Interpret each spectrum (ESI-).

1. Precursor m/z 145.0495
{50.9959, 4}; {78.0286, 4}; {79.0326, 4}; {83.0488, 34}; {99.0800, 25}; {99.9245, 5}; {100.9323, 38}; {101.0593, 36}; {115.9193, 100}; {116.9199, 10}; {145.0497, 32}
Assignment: Reads as inorganic or metal-containing ion. A better scan would help confirm this. The spectrum may be mixed. Elutes at 35.2 min. Collision energy 21.5.

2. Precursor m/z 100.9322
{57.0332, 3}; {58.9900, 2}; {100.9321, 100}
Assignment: Reads as inorganic or metal-containing ion. A better scan would help confirm this. Elutes at 35.2 min. Collision energy 21.5.

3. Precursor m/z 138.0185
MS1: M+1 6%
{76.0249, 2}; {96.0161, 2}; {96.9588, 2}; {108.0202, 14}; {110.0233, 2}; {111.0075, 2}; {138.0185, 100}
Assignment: Reads as inorganic or metal-containing ion. A better scan would help confirm this. Elutes at 35.2 min. Collision energy 21.5.

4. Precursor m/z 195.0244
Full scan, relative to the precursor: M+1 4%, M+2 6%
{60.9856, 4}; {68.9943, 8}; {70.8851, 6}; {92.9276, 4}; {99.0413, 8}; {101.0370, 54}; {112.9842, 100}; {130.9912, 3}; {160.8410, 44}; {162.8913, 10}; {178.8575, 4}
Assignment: Reads as inorganic or metal-containing ion. Elutes at 35.2 min. Collision energy 21.5.

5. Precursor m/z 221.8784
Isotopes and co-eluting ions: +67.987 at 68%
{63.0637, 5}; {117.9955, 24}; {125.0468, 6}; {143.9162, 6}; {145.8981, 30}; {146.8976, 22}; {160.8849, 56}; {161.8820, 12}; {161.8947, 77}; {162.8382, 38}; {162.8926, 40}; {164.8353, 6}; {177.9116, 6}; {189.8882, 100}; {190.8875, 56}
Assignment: Reads as inorganic or metal-containing ion. Elutes at 35.2 min. Collision energy 21.5.

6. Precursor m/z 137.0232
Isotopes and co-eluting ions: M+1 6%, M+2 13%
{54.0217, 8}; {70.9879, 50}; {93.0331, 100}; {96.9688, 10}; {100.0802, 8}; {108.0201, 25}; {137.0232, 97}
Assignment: Losses from the precursor: CO2 to 93.0331. Elutes at 35.2 min. Collision energy 21.5.

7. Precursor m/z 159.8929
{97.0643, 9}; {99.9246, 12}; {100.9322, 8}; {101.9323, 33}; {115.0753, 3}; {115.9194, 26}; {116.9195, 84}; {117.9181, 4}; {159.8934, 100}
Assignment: Reads as inorganic or metal-containing ion. The spectrum may be mixed. Elutes at 35.2 min. Collision energy 21.5.

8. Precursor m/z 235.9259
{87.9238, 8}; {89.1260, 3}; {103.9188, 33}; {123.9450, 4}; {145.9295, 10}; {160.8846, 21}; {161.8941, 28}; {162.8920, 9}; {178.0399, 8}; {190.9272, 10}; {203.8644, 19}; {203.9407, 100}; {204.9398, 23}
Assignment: Reads as inorganic or metal-containing ion. Elutes at 35.2 min. Collision energy 21.5.

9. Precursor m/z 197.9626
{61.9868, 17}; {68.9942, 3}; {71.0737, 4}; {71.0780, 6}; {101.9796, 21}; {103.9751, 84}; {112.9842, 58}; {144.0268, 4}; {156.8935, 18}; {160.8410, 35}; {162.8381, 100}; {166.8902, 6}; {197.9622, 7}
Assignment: Reads as inorganic or metal-containing ion. The spectrum may be mixed. Elutes at 35.2 min. Collision energy 21.5.

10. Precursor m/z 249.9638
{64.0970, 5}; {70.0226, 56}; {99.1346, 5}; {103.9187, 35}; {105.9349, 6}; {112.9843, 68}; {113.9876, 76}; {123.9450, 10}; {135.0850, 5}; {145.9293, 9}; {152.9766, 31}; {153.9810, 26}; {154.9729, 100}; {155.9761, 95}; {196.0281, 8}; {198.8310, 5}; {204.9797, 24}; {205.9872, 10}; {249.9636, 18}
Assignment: Reads as inorganic or metal-containing ion. The spectrum may be mixed. Elutes at 35.2 min. Collision energy 21.5.

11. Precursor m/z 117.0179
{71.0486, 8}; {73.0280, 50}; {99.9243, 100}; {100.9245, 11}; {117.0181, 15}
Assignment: Reads as inorganic or metal-containing ion. The spectrum may be mixed. Elutes at 35.2 min. Collision energy 21.5.

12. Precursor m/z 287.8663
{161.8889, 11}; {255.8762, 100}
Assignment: Reads as inorganic or metal-containing ion. A better scan would help confirm this. Elutes at 35.2 min. Collision energy 21.5.

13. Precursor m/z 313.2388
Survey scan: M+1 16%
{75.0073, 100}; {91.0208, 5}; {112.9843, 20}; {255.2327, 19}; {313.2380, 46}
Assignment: Ion C18H33O4-, likely [M-H]- of C18H34O4; structure open. Some main peaks are unassigned, so the spectrum may be mixed. Elutes at 35.2 min. Collision energy 21.5.

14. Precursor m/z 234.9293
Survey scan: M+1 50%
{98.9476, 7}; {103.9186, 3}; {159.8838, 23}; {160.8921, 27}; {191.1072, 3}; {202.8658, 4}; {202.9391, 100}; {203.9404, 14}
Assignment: Reads as inorganic or metal-containing ion. Elutes at 35.2 min. Collision energy 21.5.

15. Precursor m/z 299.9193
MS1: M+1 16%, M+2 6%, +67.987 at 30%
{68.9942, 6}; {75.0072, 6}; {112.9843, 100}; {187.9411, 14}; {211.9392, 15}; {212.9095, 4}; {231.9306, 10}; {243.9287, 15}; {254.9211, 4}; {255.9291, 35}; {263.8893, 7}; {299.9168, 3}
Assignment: Reads as inorganic or metal-containing ion. Elutes at 35.2 min. Collision energy 21.5.

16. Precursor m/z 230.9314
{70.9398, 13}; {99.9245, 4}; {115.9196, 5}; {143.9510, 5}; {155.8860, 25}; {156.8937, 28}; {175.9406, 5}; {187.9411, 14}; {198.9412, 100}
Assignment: Reads as inorganic or metal-containing ion. Elutes at 35.2 min. Collision energy 21.5.

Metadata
Organism: Solanum lycopersicum
Instrument: Thermo Q Exactive Plus Orbitrap
Study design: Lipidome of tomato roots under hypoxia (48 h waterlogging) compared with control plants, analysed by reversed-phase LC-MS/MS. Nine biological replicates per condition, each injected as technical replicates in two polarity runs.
Material: roots
Method: C30 reversed phase, negative mode
Strain: Moneymaker
Treatment: hypoxia (48 h waterlogging)
Extract: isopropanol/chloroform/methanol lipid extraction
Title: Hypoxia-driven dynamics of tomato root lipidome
